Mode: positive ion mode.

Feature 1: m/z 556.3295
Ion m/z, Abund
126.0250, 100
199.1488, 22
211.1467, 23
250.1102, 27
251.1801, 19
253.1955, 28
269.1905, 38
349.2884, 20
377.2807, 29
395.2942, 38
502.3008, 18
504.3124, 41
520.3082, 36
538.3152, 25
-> Mass differences fit 2 H2O to 520.3082, 3 H2O to 502.3008. C29H50NO7S+; most likely C29H49NO7S as [M+H]+. No structure assigned. Class: Steroids and steroid derivatives. This scan alone may not settle the call. Estimated probability 0.80. RT = 273 s

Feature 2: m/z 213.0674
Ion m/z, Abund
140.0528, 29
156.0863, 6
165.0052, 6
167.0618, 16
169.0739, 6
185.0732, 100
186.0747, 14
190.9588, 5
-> Mass differences fit CO to 185.0732, CH2O2 to 167.0618. The ion is C12H9N2O2+. This scan alone may not settle the call. RT = 155 s

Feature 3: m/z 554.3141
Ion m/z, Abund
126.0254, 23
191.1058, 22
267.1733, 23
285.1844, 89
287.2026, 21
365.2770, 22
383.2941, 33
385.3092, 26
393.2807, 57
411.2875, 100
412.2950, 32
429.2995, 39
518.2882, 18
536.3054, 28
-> Mass differences fit H2O to 536.3054. Best ion formula, uncertain: C29H48NO7S+. Estimated probability 0.76. RT = 258 s

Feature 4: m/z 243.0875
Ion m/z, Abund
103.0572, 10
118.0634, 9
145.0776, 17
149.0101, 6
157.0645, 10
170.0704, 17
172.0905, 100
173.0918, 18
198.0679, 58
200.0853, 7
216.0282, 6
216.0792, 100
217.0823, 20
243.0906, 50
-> Mass differences fit CH3NO to 198.0679. Likely lumichrome, Cc1cc2nc3[nH]c(=O)[nH]c(=O)c3nc2cc1C (C12H10N4O2, [M+H]+). Much of the strong signal is not assigned to this ion. RT = 204 s

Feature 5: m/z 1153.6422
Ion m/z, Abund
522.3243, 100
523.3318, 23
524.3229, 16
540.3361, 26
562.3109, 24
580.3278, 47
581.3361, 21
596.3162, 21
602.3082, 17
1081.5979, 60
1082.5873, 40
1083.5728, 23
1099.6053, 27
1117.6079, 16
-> Mass differences fit 3 H2O to 1099.6053. Best ion formula, uncertain: C58H102KN2O14S2+. Another ion of the same compound would help confirm this. Much of the strong signal is not assigned to this ion. RT = 296 s

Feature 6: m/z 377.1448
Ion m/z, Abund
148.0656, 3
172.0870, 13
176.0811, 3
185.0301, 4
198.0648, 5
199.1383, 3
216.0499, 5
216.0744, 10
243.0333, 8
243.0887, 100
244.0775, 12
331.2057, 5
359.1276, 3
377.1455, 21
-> Likely Riboflavin, Cc1cc2nc3c(=O)[nH]c(=O)nc-3n(CC(O)C(O)C(O)CO)c2cc1C (C17H20N4O6, [M+H]+). Class: Pteridines and derivatives. Estimated probability 0.90. RT = 166 s.
Structure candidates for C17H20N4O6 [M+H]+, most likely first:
Riboflavin, Cc1cc2nc3c(=O)[nH]c(=O)nc-3n(CC(O)C(O)C(O)CO)c2cc1C 0.90
other 0.10

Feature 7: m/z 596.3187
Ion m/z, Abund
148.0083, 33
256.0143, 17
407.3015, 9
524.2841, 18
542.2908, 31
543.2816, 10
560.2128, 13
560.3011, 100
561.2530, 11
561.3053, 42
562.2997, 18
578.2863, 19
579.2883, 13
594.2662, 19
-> Mass differences fit 2 H2O to 560.3011, 3 H2O to 542.2908. Best ion formula, uncertain: C29H51NNaO8S+. Class: Steroids and steroid derivatives. Estimated probability 0.54. RT = 279 s

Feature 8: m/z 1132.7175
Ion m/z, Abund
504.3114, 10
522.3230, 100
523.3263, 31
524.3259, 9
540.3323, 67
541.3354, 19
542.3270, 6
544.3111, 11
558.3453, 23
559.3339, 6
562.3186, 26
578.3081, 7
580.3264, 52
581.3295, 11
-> The ion is C58H106N3O14S2+. Another ion of the same compound would help confirm this. Much of the strong signal is not assigned to this ion. RT = 292 s

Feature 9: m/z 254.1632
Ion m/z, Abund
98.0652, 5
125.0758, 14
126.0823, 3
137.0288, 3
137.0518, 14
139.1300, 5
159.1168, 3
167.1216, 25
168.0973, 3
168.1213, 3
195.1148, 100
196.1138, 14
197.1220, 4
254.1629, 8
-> Tentative formulas, best first: C16H20N3+ 0.12. RT = 27 s

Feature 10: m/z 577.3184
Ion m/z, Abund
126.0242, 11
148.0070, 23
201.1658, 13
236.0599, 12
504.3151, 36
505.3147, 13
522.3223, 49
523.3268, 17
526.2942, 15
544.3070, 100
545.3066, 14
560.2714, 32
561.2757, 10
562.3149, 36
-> Best ion formula, uncertain: C30H50NaO7S+. Another ion of the same compound would help confirm this. Much of the strong signal is not assigned to this ion. RT = 289 s

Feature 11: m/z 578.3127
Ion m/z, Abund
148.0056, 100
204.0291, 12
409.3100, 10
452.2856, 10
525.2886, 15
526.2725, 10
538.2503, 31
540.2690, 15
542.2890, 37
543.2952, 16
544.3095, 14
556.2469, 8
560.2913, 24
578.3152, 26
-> Mass differences fit 2 H2O to 542.2890. Best ion formula, uncertain: C29H49NNaO7S+. Class: Steroids and steroid derivatives. Estimated probability 0.80. RT = 282 s

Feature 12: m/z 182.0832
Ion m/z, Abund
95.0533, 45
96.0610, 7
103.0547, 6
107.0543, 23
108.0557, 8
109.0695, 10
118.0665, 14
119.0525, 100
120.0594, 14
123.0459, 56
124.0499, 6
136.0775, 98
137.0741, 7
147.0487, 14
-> Mass differences fit CH2O2 to 136.0775, CH2O2 + H2O to 118.0665. Tentative formulas, best first: C6H16NO3S+ 0.51. The first would be C6H15NO3S as [M+H]+. RT = 22 s

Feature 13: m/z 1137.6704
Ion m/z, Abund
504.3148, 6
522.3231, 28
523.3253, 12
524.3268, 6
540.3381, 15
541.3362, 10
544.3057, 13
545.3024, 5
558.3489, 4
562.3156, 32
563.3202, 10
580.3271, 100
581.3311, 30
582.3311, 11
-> Best ion formula, uncertain: C58H102N2NaO14S2+. Much of the strong signal is not assigned to this ion. RT = 288 s

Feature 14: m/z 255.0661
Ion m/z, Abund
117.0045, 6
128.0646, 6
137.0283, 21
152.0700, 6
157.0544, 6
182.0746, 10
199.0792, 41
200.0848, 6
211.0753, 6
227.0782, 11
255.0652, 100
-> Mass differences fit CO2 to 211.0753. C15H11O4+; most likely C15H10O4 as [M+H]+. No structure assigned. RT = 226 s

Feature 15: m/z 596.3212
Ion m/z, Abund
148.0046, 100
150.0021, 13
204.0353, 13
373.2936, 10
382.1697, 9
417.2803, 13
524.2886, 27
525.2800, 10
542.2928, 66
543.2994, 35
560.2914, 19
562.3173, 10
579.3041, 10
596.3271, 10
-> Mass differences fit 3 H2O to 542.2928. Assigned ions: 525.2800 C26H46NaO7S+, 382.1697 C19H28NO5S+. C29H51NNaO8S+; most likely C29H51NO8S as [M+Na]+. No structure assigned. Class: Steroids and steroid derivatives. Estimated probability 0.81. RT = 242 s.
Structure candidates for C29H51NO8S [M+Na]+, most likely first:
CC(CCC(O)C(C)C(=O)NCCS(=O)(=O)O)C1CCC2C3C(O)CC4CC(O)CCC4(C)C3CC(O)C12C 0.10
other 0.90

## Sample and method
Source given for the study: animalia
Acquired on: maXis
Preparation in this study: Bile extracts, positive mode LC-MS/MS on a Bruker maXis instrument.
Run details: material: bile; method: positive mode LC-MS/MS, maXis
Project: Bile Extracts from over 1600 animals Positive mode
